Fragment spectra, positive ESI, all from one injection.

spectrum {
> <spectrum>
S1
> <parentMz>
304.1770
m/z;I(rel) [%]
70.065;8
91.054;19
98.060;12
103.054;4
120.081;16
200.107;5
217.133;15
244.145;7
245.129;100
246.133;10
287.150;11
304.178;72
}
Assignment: Likely N=C(N)NCCCC1NC(=O)C(Cc2ccccc2)NC1=O or a close isomer (C15H21N5O2, [M+H]+). Class: Carboxylic acids and derivatives. Elutes at 365 s.
Fragment ions: m/z 70.065 C4H8N+; m/z 91.054 C7H7+; m/z 98.060 C5H8NO+; m/z 103.054 C8H7+; m/z 120.081 C8H10N+; m/z 200.107 C13H14NO+; m/z 217.133 C13H17N2O+ loss of C2H5N3O; m/z 244.145 C14H18N3O+ loss of CH4N2O; m/z 245.129 C14H17N2O2+ loss of CH5N3; m/z 287.150 C15H19N4O2+ loss of NH3; m/z 304.178 precursor
Structure candidates for C15H21N5O2 [M+H]+, most likely first: N=C(N)NCCCC1NC(=O)C(Cc2ccccc2)NC1=O (0.74); something else (0.26)

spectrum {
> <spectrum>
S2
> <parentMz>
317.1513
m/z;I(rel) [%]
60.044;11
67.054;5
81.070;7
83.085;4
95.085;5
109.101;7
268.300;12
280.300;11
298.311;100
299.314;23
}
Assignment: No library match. No formula scored well. Fragments with one fitting formula: 109.101 C8H13+, 81.070 C6H9+, 60.044 C2H6NO+. Elutes at 937 s.

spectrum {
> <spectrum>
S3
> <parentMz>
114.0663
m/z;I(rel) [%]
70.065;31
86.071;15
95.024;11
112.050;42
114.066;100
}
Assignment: C4H8N3O+; most likely C4H7N3O as [M+H]+. No structure assigned. Elutes at 75 s.

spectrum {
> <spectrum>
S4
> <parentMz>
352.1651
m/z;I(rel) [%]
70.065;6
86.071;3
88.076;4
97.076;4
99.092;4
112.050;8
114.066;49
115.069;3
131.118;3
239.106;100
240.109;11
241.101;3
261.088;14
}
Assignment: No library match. Tentative formulas, best first: C20H22N3O3+ (score 0.12, explains 79%). Fragments with one fitting formula: 114.066 C4H8N3O+, 112.050 C4H6N3O+, 70.065 C4H8N+. Elutes at 77 s.

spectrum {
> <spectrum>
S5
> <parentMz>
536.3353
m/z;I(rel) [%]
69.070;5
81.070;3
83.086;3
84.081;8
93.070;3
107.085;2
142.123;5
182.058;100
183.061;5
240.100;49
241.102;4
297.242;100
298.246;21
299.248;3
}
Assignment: Tentative composition C26H51NO8P+. Elutes at 945 s.
Fragment ions: m/z 69.070 C5H9+; m/z 84.081 C5H10N+; m/z 142.123 C8H16NO+; m/z 182.058 C5H13NO4P+; m/z 240.100 C8H19NO5P+; m/z 297.242 C18H33O3+
Structure candidates for C26H50NO8P [M+H]+, most likely first: CCCCCC=CCCCCCCCC(=O)OCC(O)COP(=O)(O)OCCNC(=O)CCCCC (0.36); CCCCCC(=O)NCCOP(=O)(O)OCC(COC=CCCCCCCCCC(C)C)OC(C)=O (0.03); something else (0.61)

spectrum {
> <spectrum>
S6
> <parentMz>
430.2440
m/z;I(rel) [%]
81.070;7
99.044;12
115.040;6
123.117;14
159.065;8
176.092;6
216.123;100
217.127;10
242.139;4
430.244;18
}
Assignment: [M+H]+ of C21H35NO8, probably COC(=O)CCC(=O)OCCN1C(C)(C)CC(OC(=O)CCC(=O)OC)CC1(C)C. Class: Carboxylic acids and derivatives. Elutes at 522 s.
Fragment ions: m/z 81.070 C6H9+; m/z 99.044 C5H7O2+; m/z 115.040 C5H7O3+; m/z 123.117 C9H15+; m/z 159.065 C7H11O4+; m/z 176.092 C7H14NO4+; m/z 216.123 C10H18NO4+; m/z 242.139 C12H20NO4+; m/z 430.244 precursor
Structure candidates for C21H35NO8 [M+H]+, most likely first: COC(=O)CCC(=O)OCCN1C(C)(C)CC(OC(=O)CCC(=O)OC)CC1(C)C (0.78); something else (0.22)

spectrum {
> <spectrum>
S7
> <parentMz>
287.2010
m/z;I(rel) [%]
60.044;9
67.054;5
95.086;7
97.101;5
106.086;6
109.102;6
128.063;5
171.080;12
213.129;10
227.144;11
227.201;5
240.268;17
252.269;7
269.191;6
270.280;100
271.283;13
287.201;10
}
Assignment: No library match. No formula scored well. Fragments with one fitting formula: 95.086 C7H11+, 60.044 C2H6NO+. Elutes at 861 s.

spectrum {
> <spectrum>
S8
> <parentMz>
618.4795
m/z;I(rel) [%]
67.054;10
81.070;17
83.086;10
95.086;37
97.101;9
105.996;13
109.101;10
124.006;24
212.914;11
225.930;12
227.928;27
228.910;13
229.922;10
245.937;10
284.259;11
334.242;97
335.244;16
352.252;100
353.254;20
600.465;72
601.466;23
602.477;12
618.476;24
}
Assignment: Tentative composition C34H68NO6S+. Elutes at 917 s.
Fragment ions: m/z 67.054 C5H7+; m/z 81.070 C6H9+; m/z 83.086 C6H11+; m/z 95.086 C7H11+; m/z 97.101 C7H13+; m/z 105.996 C2H4NO2S+; m/z 109.101 C8H13+; m/z 124.006 C2H6NO3S+; m/z 284.259 C17H34NO2+; m/z 334.242 C17H36NO3S+; m/z 352.252 C17H38NO4S+; m/z 600.465 C34H66NO5S+ loss of H2O; m/z 618.476 precursor

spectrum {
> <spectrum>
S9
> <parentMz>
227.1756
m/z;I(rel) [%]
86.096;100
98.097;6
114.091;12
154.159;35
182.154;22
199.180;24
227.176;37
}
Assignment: [M+H]+ of C12H22N2O2; a weak lead is Cyclo(L-leucyl-leucyl), CC(C)CC1NC(=O)C(CC(C)C)NC1=O or something close to it. Class: Carboxylic acids and derivatives. Elutes at 578 s.
Fragment ions: m/z 86.096 C5H12N+; m/z 98.097 C6H12N+; m/z 114.091 C6H12NO+; m/z 154.159 C10H20N+ loss of C2H3NO2; m/z 182.154 C11H20NO+ loss of CH3NO; m/z 199.180 C11H23N2O+ loss of CO; m/z 227.176 precursor
Structure candidates for C12H22N2O2 [M+H]+, most likely first: Cyclo(L-leucyl-leucyl), CC(C)CC1NC(=O)C(CC(C)C)NC1=O (0.51); Cyclo-(Leu-Ile), CCC(C)C1N=C(O)C(CC(C)C)N=C1O (0.04); something else (0.45)

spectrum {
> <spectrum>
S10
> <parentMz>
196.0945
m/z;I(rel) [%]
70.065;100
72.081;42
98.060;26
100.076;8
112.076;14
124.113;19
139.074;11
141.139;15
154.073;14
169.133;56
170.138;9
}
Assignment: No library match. No formula scored well. Fragments with one fitting formula: 124.113 C8H14N+, 112.076 C6H10NO+, 100.076 C5H10NO+, 98.060 C5H8NO+, 72.081 C4H10N+, 70.065 C4H8N+. Commonly read as 70.065 (proline immonium), though other structures fit. Elutes at 413 s.

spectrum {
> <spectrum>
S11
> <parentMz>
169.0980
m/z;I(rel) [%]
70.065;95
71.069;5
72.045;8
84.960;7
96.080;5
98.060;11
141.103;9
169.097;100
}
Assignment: [M+H]+ of C8H12N2O2, probably Cyclo(-Ala-Pro), CC1N=C(O)C2CCCN2C1=O. Class: Carboxylic acids and derivatives. Elutes at 270 s.
Fragment ions: m/z 70.065 C4H8N+ pyrrolinium (proline/pyrrolidine immonium); m/z 72.045 C3H6NO+ loss of C5H7NO; m/z 96.080 C6H10N+ loss of C2H3NO2; m/z 98.060 C5H8NO+ loss of C3H5NO; m/z 141.103 C7H13N2O+ loss of CO; m/z 169.097 precursor
Structure candidates for C8H12N2O2 [M+H]+, most likely first: Cyclo(-Ala-Pro), CC1N=C(O)C2CCCN2C1=O (0.70); something else (0.30)

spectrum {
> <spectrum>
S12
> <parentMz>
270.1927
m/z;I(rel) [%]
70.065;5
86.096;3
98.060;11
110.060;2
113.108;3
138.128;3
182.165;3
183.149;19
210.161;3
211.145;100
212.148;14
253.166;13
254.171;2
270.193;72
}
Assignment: [M+H]+ of C12H23N5O2; a weak lead is cyclo(L-Leu-Arg), CC(C)CC1NC(=O)C(CCCNC(=N)N)NC1=O or something close to it. Class: Carboxylic acids and derivatives. Elutes at 360 s.
Fragment ions: m/z 70.065 C4H8N+; m/z 98.060 C5H8NO+; m/z 183.149 C10H19N2O+ loss of C2H5N3O; m/z 211.145 C11H19N2O2+ loss of CH5N3; m/z 253.166 C12H21N4O2+ loss of NH3; m/z 270.193 precursor
Structure candidates for C12H23N5O2 [M+H]+, most likely first: cyclo(L-Leu-Arg), CC(C)CC1NC(=O)C(CCCNC(=N)N)NC1=O (0.36); CCC(C)C1NC(=O)C(CCCNC(=N)N)NC1=O (in silico) (0.08); something else (0.56)

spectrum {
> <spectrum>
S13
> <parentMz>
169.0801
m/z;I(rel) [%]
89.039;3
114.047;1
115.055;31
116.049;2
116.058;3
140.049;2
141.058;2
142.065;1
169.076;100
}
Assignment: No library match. No formula scored well. Elutes at 459 s.

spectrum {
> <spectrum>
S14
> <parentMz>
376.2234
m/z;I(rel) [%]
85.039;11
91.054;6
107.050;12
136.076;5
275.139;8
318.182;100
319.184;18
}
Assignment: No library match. Tentative formulas, best first: C20H30N3O4+ (score 0.78, explains 85%). If right, neutral C20H29N3O4, [M+H]+. If C20H30N3O4+: main product ions: 318.182 C17H24N3O3+, 275.139 C15H19N2O3+, 136.076 C8H10NO+, 107.050 C7H7O+, 91.054 C7H7+, 85.039 C3H5N2O+. Elutes at 359 s.

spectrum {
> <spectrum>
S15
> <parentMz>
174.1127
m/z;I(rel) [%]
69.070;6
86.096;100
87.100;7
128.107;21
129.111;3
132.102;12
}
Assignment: [M+H]+ of C8H15NO3; a weak lead is N-acetyl-l-leucine, CC(=O)NC(CC(C)C)C(=O)O or something close to it. Class: Carboxylic acids and derivatives. Elutes at 438 s.
Fragment ions: m/z 69.070 C5H9+; m/z 86.096 C5H12N+ loss of C3H4O3; m/z 128.107 C7H14NO+ loss of CH2O2; m/z 132.102 C6H14NO2+ loss of C2H2O
Structure candidates for C8H15NO3 [M+H]+, most likely first: N-acetyl-l-leucine, CC(=O)NC(CC(C)C)C(=O)O (0.63); N-Acetyl-allo-isoleucine, CCC(C)C(NC(C)=O)C(=O)O (0.06); N-acetyl-d-norleucine, CCCCC(NC(C)=O)C(=O)O (0.06); something else (0.25)

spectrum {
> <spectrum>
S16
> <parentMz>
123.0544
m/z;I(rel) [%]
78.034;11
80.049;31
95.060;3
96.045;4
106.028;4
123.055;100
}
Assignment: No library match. No formula scored well. Mass differences fit NH3 to 106.028, HCN to 96.045, HNCO to 80.049, CH3NO to 78.034. Fragments with one fitting formula: 96.045 C5H6NO+, 95.060 C5H7N2+, 80.049 C5H6N+, 78.034 C5H4N+. Elutes at 106 s.

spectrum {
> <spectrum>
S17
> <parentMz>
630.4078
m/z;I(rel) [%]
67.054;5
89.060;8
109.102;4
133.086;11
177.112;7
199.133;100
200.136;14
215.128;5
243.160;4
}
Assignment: Tentative composition C29H60NO13+. Elutes at 704 s.
Fragment ions: m/z 67.054 C5H7+; m/z 89.060 C4H9O2+; m/z 109.102 C8H13+; m/z 133.086 C6H13O3+; m/z 177.112 C8H17O4+; m/z 199.133 C11H19O3+; m/z 215.128 C11H19O4+; m/z 243.160 C13H23O4+

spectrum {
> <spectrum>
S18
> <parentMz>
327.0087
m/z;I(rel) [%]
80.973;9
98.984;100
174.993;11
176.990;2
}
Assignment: Tentative composition C9H19Cl3O4P+. Class: Organic phosphoric acids and derivatives. Elutes at 789 s.
Structure candidates for C9H18Cl3O4P [M+H]+, most likely first: Tris(1-chloro-2-propyl)phosphate, CC(CCl)OP(=O)(OC(C)CCl)OC(C)CCl (0.30); something else (0.70)

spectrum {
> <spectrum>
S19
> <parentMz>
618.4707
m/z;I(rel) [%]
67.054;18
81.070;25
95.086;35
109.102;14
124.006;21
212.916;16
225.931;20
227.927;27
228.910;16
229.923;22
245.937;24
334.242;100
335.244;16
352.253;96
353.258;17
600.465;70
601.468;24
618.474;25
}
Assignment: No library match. No formula scored well. Fragments with one fitting formula: 95.086 C7H11+, 81.070 C6H9+, 67.054 C5H7+. Elutes at 867 s.

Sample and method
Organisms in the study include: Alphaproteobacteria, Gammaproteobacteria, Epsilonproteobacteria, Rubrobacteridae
MS platform: maXis
Extract: acetone extract of biomass
Method: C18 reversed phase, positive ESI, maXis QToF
Material: bacterial cells
Data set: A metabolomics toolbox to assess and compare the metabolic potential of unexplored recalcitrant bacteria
